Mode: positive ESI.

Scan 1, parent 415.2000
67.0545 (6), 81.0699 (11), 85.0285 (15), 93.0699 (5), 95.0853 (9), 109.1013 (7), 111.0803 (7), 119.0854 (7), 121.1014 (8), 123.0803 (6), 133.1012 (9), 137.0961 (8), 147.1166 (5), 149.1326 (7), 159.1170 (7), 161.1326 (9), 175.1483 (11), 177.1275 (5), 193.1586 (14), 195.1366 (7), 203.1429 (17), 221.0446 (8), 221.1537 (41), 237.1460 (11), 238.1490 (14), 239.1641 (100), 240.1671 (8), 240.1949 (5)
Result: Small ions: 161.1326 C12H17+, 159.1170 C12H15+, 149.1326 C11H17+, 147.1166 C11H15+, 137.0961 C9H13O+, 133.1012 C10H13+, 123.0803 C8H11O+, 121.1014 C9H13+, 119.0854 C9H11+, 111.0803 C7H11O+, 109.1013 C8H13+, 95.0853 C7H11+, 93.0699 C7H9+, 85.0285 C4H5O2+, 81.0699 C6H9+, 67.0545 C5H7+. Candidate ion formulas, none certain: C18H31N4O5S+ (score 0.24, explains 92%). Elutes at 3.7 min.

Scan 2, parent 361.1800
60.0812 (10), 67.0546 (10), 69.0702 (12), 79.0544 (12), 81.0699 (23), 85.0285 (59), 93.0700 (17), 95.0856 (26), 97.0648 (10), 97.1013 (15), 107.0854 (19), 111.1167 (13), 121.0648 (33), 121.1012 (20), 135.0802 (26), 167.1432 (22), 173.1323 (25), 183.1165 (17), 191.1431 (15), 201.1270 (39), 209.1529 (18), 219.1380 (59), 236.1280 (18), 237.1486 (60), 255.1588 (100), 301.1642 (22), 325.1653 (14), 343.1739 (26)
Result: Small ions: 173.1323 C13H17+, 167.1432 C11H19O+, 135.0802 C9H11O+, 121.1012 C9H13+, 121.0648 C8H9O+, 111.1167 C8H15+, 107.0854 C8H11+, 97.1013 C7H13+, 97.0648 C6H9O+, 95.0856 C7H11+, 93.0700 C7H9+, 85.0285 C4H5O2+, 81.0699 C6H9+, 79.0544 C6H7+, 69.0702 C5H9+, 67.0546 C5H7+, 60.0812 C3H10N+. Possible markers: 85.0285 (the acylcarnitine marker). Elutes at 3.9 min.

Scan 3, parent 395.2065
81.0700 (14, C6H9+), 85.0285 (13, C4H5O2+), 93.0698 (13, C7H9+), 95.0855 (22, C7H11+), 105.0698 (23, C8H9+), 107.0856 (20, C8H11+), 109.1013 (13, C8H13+), 113.0232 (5, C5H5O3+), 119.0857 (18, C9H11+), 121.1012 (13, C9H13+), 123.1168 (7, C9H15+), 131.0853 (12, C10H11+), 133.1012 (8, C10H13+), 141.0182 (6, C6H5O4+), 145.1011 (35, C11H13+), 147.1168 (11, C11H15+), 159.1169 (30, C12H15+), 161.1324 (12, C12H17+), 173.1325 (16, C13H17+), 183.1380 (6, C11H19O2+), 199.1483 (5, C15H19+), 201.1637 (100, C15H21+), 202.1669 (9), 203.1800 (6, C15H23+), 219.1744 (35, C15H23O+), 331.1880 (18), 359.1852 (5, C21H27O5+), 395.2027 (6, C21H31O7+ (precursor))
Result: Tentative composition C21H31O7+. Elutes at 4.0 min.

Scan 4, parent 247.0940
61.0111 (6), 67.0545 (15, C5H7+), 69.0702 (6, C5H9+), 71.0493 (2), 79.0543 (3), 81.0700 (12, C6H9+), 91.0542 (7, C7H7+), 93.0698 (5, C7H9+), 105.0698 (7, C8H9+), 107.0855 (20, C8H11+), 108.0887 (3), 109.1012 (100, C8H13+), 110.1045 (15), 113.0595 (2), 123.1168 (8, C9H15+), 133.1012 (30, C10H13+), 134.1044 (5), 151.1118 (15, C10H15O+), 152.1153 (3), 163.0027 (7), 169.1225 (3), 229.1256 (25), 230.1288 (5), 247.0937 (5, C12H16NaO4+ (precursor))
Result: Tentative composition C12H16NaO4+. This ion alone may not settle the call. Elutes at 3.7 min.

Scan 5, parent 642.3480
76.0395 (19, C2H6NO2+), 81.0699 (4), 109.1014 (6, C8H13+), 114.0664 (5), 158.0808 (8, C7H12NO3+), 159.1167 (6, C12H15+), 161.1325 (5, C12H17+), 185.1329 (5, C14H17+), 197.1319 (5, C15H17+), 199.1475 (7, C15H19+), 209.1329 (24, C16H17+), 211.1485 (14, C16H19+), 213.1634 (7, C16H21+), 223.1481 (4), 227.1427 (17, C16H19O+), 241.1588 (4, C17H21O+), 295.2052 (5, C21H27O+), 295.2411 (4, C22H31+), 319.2413 (31, C24H31+), 320.2438 (4), 337.2524 (67, C24H33O+), 338.2560 (6), 353.2451 (5), 412.2851 (100, C26H38NO3+), 413.2892 (15), 430.2951 (42, C26H40NO4+), 431.3066 (5), 512.8964 (4)
Result: [M+H]+ of C32H51NO12; a weak lead is CC(CCC(=O)NCC(=O)O)C1CCC2C3C(O)CC4CC(OC5OC(C(=O)O)C(O)C(O)C5O)CCC4(C)C3CC(O)C12C or something close to it. Class: Steroids and steroid derivatives. Elutes at 4.2 min.
Chance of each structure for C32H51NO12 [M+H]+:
CC(CCC(=O)NCC(=O)O)C1CCC2C3C(O)CC4CC(OC5OC(C(=O)O)C(O)C(O)C5O)CCC4(C)C3CC(O)C12C, p=0.19
CC(CCC(=O)NCC(=O)O)C1CCC2C3CCC4CC(OC5OC(C(=O)O)C(O)C(O)C5O)CC(O)C4(C)C3CC(O)C12C, p=0.04
CC(CCC(=O)NCC(=O)O)C1CCC2C3C(O)CC4CC(O)CCC4(C)C3CC(OC3OC(C(=O)O)C(O)C(O)C3O)C12C (in silico), p=0.03
none of these, p=0.74

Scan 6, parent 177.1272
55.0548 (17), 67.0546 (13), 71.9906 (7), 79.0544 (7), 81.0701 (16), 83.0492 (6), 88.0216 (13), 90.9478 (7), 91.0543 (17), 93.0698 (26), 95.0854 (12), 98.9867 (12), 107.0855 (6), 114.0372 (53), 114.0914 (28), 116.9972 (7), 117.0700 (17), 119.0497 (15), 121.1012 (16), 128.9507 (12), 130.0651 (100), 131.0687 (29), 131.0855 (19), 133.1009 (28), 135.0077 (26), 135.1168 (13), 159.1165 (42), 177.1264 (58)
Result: Composition C12H17O+; not identified further. Elutes at 4.2 min.

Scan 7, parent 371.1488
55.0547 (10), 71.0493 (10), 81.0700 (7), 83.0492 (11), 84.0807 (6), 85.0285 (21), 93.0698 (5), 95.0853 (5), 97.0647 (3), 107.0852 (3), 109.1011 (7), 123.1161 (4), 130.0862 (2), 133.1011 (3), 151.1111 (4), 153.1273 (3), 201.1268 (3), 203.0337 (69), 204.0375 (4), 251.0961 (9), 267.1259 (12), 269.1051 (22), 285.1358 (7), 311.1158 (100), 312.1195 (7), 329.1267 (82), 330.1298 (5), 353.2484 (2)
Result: Small ions: 109.1011 C8H13+, 95.0853 C7H11+, 93.0698 C7H9+, 85.0285 C4H5O2+, 84.0807 C5H10N+, 83.0492 C5H7O+, 81.0700 C6H9+, 71.0493 C4H7O+, 55.0547 C4H7+. Elutes at 4.2 min.

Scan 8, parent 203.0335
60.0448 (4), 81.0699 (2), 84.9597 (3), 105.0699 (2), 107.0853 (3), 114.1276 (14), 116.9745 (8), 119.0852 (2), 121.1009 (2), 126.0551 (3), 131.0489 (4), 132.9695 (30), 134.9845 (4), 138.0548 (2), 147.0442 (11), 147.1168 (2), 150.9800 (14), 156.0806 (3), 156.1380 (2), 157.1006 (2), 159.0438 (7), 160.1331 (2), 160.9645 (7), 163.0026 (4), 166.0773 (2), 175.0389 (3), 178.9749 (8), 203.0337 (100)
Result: Tentative composition C11H7O4+. Elutes at 4.3 min.

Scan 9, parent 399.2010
57.0704 (13, C4H9+), 60.0811 (7), 67.0545 (6, C5H7+), 71.0858 (38, C5H11+), 79.0540 (9, C6H7+), 81.0699 (19, C6H9+), 85.0285 (30, C4H5O2+), 85.1012 (20, C6H13+), 93.0698 (18, C7H9+), 95.0854 (26, C7H11+), 99.0805 (30, C6H11O+), 107.0856 (17, C8H11+), 109.1011 (11, C8H13+), 113.0962 (21, C7H13O+), 114.0662 (100), 119.0853 (6, C9H11+), 121.1013 (22, C9H13+), 123.1167 (13, C9H15+), 133.1010 (12, C10H13+), 135.0804 (12, C9H11O+), 139.1119 (23, C9H15O+), 141.0182 (12, C6H5O4+), 149.0235 (23, C8H5O3+), 161.1321 (13, C12H17+), 163.1476 (13, C12H19+), 187.1480 (19, C14H19+), 205.1587 (23, C14H21O+), 223.1694 (39, C14H23O2+)
Result: Composition C20H31O8+; not identified further. Elutes at 3.8 min.

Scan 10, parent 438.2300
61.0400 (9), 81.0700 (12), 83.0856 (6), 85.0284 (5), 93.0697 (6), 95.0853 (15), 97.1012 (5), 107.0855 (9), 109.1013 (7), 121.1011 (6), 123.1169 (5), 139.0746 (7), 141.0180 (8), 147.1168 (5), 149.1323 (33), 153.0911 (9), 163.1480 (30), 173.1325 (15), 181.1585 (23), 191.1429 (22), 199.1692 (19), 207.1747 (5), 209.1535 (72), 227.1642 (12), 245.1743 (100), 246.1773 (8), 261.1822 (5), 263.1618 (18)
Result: Small ions: 173.1325 C13H17+, 163.1480 C12H19+, 153.0911 C9H13O2+, 149.1323 C11H17+, 147.1168 C11H15+, 123.1169 C9H15+, 121.1011 C9H13+, 109.1013 C8H13+, 107.0855 C8H11+, 95.0853 C7H11+, 93.0697 C7H9+, 85.0284 C4H5O2+, 83.0856 C6H11+, 81.0700 C6H9+. Elutes at 4.2 min.

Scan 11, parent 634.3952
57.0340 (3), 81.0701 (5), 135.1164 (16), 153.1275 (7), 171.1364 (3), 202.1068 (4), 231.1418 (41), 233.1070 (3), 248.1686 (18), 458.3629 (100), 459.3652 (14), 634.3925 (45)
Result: Losses from the precursor: C6H8O6 to 458.3629. Small ions: 153.1275 C10H17O+, 135.1164 C10H15+, 81.0701 C6H9+. Elutes at 4.1 min.

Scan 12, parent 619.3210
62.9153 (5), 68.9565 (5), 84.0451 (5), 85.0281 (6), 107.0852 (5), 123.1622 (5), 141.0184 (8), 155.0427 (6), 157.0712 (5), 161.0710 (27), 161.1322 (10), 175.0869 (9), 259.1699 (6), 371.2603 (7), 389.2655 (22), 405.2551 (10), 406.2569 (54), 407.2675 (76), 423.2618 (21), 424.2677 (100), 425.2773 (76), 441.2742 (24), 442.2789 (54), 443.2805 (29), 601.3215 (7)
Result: Small ions: 161.1322 C12H17+, 141.0184 C6H5O4+, 107.0852 C8H11+, 85.0281 C4H5O2+. Candidate ion formulas, none certain: C32H47N2O10+ (score 0.10, explains 95%). Elutes at 4.3 min.

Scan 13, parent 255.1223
60.0812 (21), 67.0546 (21, C5H7+), 69.0701 (11, C5H9+), 79.0544 (15, C6H7+), 81.0701 (21, C6H9+), 85.0285 (100, C4H5O2+), 88.0393 (18), 91.0544 (10, C7H7+), 93.0698 (22, C7H9+), 95.0855 (27, C7H11+), 105.0699 (12, C8H9+), 107.0490 (9, C7H7O+), 107.0856 (15, C8H11+), 109.1011 (14, C8H13+), 117.0697 (13, C9H9+), 119.0857 (11, C9H11+), 121.0647 (9, C8H9O+), 131.0857 (16, C10H11+), 135.0803 (25, C9H11O+), 135.1169 (10, C10H15+), 144.1021 (12), 145.1012 (11, C11H13+), 152.9738 (12), 162.1126 (35), 177.0295 (20), 191.1429 (9), 195.1015 (57, C11H15O3+), 219.1378 (12)
Result: C13H19O5+; most likely C13H18O5 as [M+H]+. No structure assigned. Elutes at 4.1 min.

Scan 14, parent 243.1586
57.0703 (4), 71.0858 (4), 81.0700 (4, C6H9+), 85.0285 (100, C4H5O2+), 95.0856 (4), 109.1011 (5, C8H13+), 119.0857 (2), 132.9696 (11), 150.9799 (5), 160.9643 (11), 178.9755 (12), 207.1384 (4)
Result: C13H23O4+; most likely C13H22O4 as [M+H]+. No structure assigned. Elutes at 4.1 min.

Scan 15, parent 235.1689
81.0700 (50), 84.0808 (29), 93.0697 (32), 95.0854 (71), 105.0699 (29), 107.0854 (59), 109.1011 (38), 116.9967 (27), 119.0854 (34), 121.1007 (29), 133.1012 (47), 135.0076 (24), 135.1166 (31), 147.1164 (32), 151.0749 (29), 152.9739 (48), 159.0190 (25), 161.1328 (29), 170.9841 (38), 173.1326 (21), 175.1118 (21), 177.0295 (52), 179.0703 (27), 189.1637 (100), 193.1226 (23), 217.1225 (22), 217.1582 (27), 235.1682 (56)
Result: Losses from the precursor: H2O to 217.1582, C3H6 to 193.1226, CH2O2 to 189.1637. Small ions: 173.1326 C13H17+, 161.1328 C12H17+, 147.1164 C11H15+, 135.1166 C10H15+, 133.1012 C10H13+, 121.1007 C9H13+, 119.0854 C9H11+, 109.1011 C8H13+, 107.0854 C8H11+, 105.0699 C8H9+, 95.0854 C7H11+, 93.0697 C7H9+, 84.0808 C5H10N+, 81.0700 C6H9+. Possible markers: 84.0808 (lysine or pipecolate immonium). Elutes at 4.3 min.

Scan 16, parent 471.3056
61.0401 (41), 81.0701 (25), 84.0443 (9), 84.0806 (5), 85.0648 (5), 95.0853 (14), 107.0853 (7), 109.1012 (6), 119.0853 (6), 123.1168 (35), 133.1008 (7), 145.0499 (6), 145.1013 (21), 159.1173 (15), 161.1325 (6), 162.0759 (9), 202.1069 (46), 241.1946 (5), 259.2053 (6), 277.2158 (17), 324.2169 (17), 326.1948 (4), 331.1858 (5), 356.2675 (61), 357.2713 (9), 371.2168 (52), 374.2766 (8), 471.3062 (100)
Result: Candidate ion formulas, none certain: C24H43N2O7+ (score 0.58, explains 96%). Assuming C24H43N2O7+: fragments: 371.2168 C18H31N2O6+, 331.1858 C15H27N2O6+, 326.1948 C17H28NO5+, 324.2169 C18H30NO4+, 277.2158 C18H29O2+, 259.2053 C18H27O+, 241.1946 C18H25+, 202.1069 C9H16NO4+, 162.0759 C6H12NO4+, 161.1325 C12H17+, 159.1173 C12H15+, 145.1013 C11H13+, 145.0499 C6H9O4+, 133.1008 C10H13+, 123.1168 C9H15+, 119.0853 C9H11+, 109.1012 C8H13+, 107.0853 C8H11+, 95.0853 C7H11+, 85.0648 C5H9O+, 84.0806 C5H10N+, 84.0443 C4H6NO+, 81.0701 C6H9+. Elutes at 4.3 min.

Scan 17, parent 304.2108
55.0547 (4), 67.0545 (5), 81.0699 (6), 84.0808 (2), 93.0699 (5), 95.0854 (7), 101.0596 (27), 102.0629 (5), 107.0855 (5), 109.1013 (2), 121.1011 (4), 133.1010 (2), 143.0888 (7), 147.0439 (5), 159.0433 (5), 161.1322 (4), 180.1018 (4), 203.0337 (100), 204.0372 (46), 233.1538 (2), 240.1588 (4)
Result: Small ions: 101.0596 C5H9O2+, 95.0854 C7H11+, 81.0699 C6H9+. Elutes at 3.8 min.

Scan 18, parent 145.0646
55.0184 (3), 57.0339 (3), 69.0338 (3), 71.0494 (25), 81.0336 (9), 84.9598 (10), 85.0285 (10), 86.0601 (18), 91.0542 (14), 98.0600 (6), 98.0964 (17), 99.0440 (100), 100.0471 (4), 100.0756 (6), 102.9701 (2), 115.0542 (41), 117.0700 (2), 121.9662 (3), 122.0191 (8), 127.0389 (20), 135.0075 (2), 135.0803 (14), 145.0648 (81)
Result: Tentative composition C10H9O+. Elutes at 3.7 min.

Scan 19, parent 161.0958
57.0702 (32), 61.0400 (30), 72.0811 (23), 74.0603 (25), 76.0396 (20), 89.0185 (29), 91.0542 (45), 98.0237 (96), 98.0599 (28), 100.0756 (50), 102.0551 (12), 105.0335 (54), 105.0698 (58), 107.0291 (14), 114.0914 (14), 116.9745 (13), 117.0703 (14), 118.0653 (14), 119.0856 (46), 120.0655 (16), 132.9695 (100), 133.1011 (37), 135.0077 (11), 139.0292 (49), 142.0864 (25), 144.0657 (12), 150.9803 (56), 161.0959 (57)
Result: C11H13O+; most likely C11H12O as [M+H]+. No structure assigned. Some main peaks are unassigned, so the spectrum may be mixed. Elutes at 3.7 min.

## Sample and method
Organism: Homo sapiens
MS platform: Q Exactive
Preparation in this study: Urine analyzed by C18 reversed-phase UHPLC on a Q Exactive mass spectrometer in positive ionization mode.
Material: urine
Clinical group: type 1 diabetes
Method: C18 RP-UHPLC positive mode, Q Exactive
Title: SEED Grants - - Urine
Tags: GNPS, Urine, SEED Grants, Metabolomics
